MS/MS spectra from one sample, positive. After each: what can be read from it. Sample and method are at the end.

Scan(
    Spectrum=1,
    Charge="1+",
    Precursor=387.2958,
    ms2=[(70.0654, 992, "C4H8N+"), (74.0603, 118, "C3H8NO+"), (84.0809, 1000, "C5H10N+"), (86.0965, 152, "C5H12N+"), (129.1386, 185, "C7H17N2+"), (141.1022, 223, "C7H13N2O+"), (169.0972, 349, "C8H13N2O2+"), (171.1128, 482, "C8H15N2O2+"), (183.1493, 264, "C10H19N2O+"), (186.0873, 357, "C7H12N3O3+"), (189.1234, 240, "C8H17N2O3+"), (199.1077, 385, "C9H15N2O3+"), (203.1391, 117, "C9H19N2O3+"), (228.2071, 147, "C12H26N3O+"), (270.1445, 203), (274.2121, 159, "C13H28N3O3+"), (286.1757, 313, "C13H24N3O4+"), (387.2988, 793, "C19H39N4O4+ (precursor)")]
)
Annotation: Ion formula probably C19H39N4O4+. A better scan would help confirm this. Estimated probability 0.71. Eluted at 56 s.

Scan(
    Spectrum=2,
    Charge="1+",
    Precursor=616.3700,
    ms2=[(70.0654, 115, "C4H8N+"), (86.0965, 340, "C5H12N+"), (116.0706, 497, "C5H10NO2+"), (132.1018, 157, "C6H14NO2+"), (141.0656, 147, "C6H9N2O2+"), (158.0923, 104, "C6H12N3O2+"), (169.0607, 227, "C7H9N2O3+"), (186.0873, 1000, "C7H12N3O3+"), (187.1075, 115, "C8H15N2O3+"), (203.1389, 347, "C9H19N2O3+"), (212.1027, 160, "C9H14N3O3+"), (229.1545, 371, "C11H21N2O3+"), (240.0983, 64, "C10H14N3O4+"), (257.1241, 435, "C10H17N4O4+"), (325.1866, 216, "C15H25N4O4+"), (342.1284, 116, "C14H20N3O7+"), (370.2079, 138, "C16H28N5O5+"), (388.2190, 174, "C16H30N5O6+")]
)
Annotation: Ion formula probably C32H50N5O7+. Estimated probability 0.54. Eluted at 50 s.

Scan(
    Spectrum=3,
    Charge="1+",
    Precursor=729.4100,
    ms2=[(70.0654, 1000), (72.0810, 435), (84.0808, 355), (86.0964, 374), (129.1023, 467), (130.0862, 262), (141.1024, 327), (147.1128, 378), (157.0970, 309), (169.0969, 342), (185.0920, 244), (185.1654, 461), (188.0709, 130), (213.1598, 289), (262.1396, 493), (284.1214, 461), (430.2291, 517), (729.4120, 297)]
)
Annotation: Low-mass fragments fit 157.0970 C7H13N2O2+, 147.1128 C6H15N2O2+, 141.1024 C7H13N2O+, 130.0862 C6H12NO2+, 129.1023 C6H13N2O+, 86.0964 C5H12N+, 84.0808 C5H10N+, 72.0810 C4H10N+, 70.0654 C4H8N+. Possible markers: 86.0964 (leucine or isoleucine immonium), 84.0808 (lysine or pipecolate immonium), 70.0654 (proline immonium). Eluted at 49 s.

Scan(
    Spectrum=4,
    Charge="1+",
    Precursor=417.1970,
    ms2=[(70.0654, 192, "C4H8N+"), (72.0811, 163, "C4H10N+"), (74.0603, 83, "C3H8NO+"), (84.0808, 67, "C5H10N+"), (86.0602, 69, "C4H8NO+"), (86.0965, 1000, "C5H12N+"), (98.0602, 46, "C5H8NO+"), (110.0714, 31), (116.0706, 86, "C5H10NO2+"), (118.0861, 34), (129.1022, 102, "C6H13N2O+"), (132.0656, 520, "C5H10NO3+"), (145.0612, 42, "C5H9N2O3+"), (173.0557, 77, "C6H9N2O4+"), (201.1226, 44, "C9H17N2O3+"), (241.1182, 46, "C11H17N2O4+"), (258.1445, 92, "C11H20N3O4+"), (286.1390, 48, "C12H20N3O5+")]
)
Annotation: Likely formula C17H28N4O8 ([M+H]+, ion C17H29N4O8+). Estimated probability 0.89. Eluted at 53 s.

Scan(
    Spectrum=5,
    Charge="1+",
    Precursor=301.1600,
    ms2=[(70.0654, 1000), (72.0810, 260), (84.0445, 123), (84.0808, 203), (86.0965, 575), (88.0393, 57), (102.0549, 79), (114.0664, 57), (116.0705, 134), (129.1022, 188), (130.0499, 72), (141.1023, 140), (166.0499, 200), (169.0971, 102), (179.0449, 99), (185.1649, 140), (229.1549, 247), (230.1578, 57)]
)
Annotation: Low-mass fragments fit 141.1023 C7H13N2O+, 130.0499 C5H8NO3+, 114.0664 C4H8N3O+, 88.0393 C3H6NO2+, 86.0965 C5H12N+, 84.0808 C5H10N+, 84.0445 C4H6NO+, 72.0810 C4H10N+, 70.0654 C4H8N+. Possible markers: 86.0965 (leucine or isoleucine immonium), 84.0808 (lysine or pipecolate immonium), 70.0654 (proline immonium). Eluted at 52 s.

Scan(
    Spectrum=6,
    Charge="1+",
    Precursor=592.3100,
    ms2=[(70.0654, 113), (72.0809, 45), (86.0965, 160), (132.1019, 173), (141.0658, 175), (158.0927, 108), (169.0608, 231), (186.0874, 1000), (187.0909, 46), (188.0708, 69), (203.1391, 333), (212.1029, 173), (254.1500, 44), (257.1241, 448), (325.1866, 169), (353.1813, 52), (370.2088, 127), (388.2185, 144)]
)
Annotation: Low-mass fragments fit 169.0608 C7H9N2O3+, 158.0927 C6H12N3O2+, 141.0658 C6H9N2O2+, 132.1019 C6H14NO2+, 86.0965 C5H12N+, 70.0654 C4H8N+. Possible markers: 86.0965 (leucine or isoleucine immonium). Eluted at 52 s.

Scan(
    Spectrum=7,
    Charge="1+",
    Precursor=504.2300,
    ms2=[(70.0654, 160, "C4H8N+"), (72.0810, 169, "C4H10N+"), (86.0965, 1000, "C5H12N+"), (87.0554, 57, "C3H7N2O+"), (102.0547, 58, "C4H8NO2+"), (115.0503, 55, "C4H7N2O2+"), (116.0706, 111, "C5H10NO2+"), (118.0863, 111, "C5H12NO2+"), (133.0608, 65, "C4H9N2O3+"), (143.1178, 77, "C7H15N2O+"), (171.1135, 67, "C8H15N2O2+"), (185.0555, 52, "C7H9N2O4+"), (188.0706, 191, "C11H10NO2+"), (213.1228, 64, "C10H17N2O3+"), (231.0611, 88, "C8H11N2O6+"), (234.1086, 80, "C8H16N3O5+"), (244.0931, 61, "C9H14N3O5+"), (344.1454, 89, "C14H22N3O7+")]
)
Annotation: Ion formula probably C20H34N5O10+. Estimated probability 0.75. Eluted at 49 s.

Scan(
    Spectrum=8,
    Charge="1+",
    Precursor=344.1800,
    ms2=[(70.0654, 1000, "C4H8N+"), (72.0810, 245, "C4H10N+"), (84.0809, 89, "C5H10N+"), (86.0965, 536, "C5H12N+"), (88.0394, 78, "C3H6NO2+"), (114.0662, 74, "C4H8N3O+"), (116.0704, 78, "C5H10NO2+"), (125.0709, 70, "C6H9N2O+"), (132.1018, 79, "C6H14NO2+"), (136.0757, 104, "C8H10NO+"), (167.0818, 77, "C8H11N2O2+"), (185.0921, 490, "C8H13N2O3+"), (213.0870, 212, "C9H13N2O4+"), (229.1547, 373, "C11H21N2O3+"), (239.1389, 95, "C12H19N2O3+"), (267.1341, 63, "C13H19N2O4+ (C2H7NO2 lost)"), (309.1440, 89, "C15H21N2O5+ (H2O + NH3 lost)"), (344.1819, 90, "C15H26N3O6+ (precursor)")]
)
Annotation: [M+H]+ of C15H25N3O6; a weak lead is Asp-Pro-Ile, CCC(C)C(NC(=O)C1CCCN1C(=O)C(N)CC(=O)O)C(=O)O or something close to it. Estimated probability 0.52. Eluted at 59 s.
Ranked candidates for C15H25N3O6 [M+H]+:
Asp-Pro-Ile, CCC(C)C(NC(=O)C1CCCN1C(=O)C(N)CC(=O)O)C(=O)O (21%)
Asp-Pro-Leu, CC(C)CC(NC(=O)C1CCCN1C(=O)C(N)CC(=O)O)C(=O)O (16%)
not listed (63%)

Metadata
Organism: Homo sapiens
Mass spectrometer: Q Exactive
Preparation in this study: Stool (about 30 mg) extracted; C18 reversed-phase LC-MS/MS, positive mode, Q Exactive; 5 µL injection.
Run details: material: feces; clinical group: inflammatory bowel disease; method: C18 reversed-phase, positive mode, Q Exactive
Study: SEED - Hyperbaric
Accession: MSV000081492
